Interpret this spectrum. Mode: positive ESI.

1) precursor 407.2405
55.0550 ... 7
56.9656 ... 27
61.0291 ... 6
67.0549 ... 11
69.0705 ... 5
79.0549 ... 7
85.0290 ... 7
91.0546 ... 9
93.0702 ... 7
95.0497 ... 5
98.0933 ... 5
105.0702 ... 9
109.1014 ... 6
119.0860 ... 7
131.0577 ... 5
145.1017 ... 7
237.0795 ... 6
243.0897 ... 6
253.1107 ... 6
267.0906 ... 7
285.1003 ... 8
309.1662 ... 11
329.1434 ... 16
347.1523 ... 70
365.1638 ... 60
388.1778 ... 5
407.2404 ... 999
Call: Ion formula probably C21H36NaO6+. CE 27.5.

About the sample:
Organism listed for the study: Boehmeria nivea
MS platform: Q Exactive
Dataset: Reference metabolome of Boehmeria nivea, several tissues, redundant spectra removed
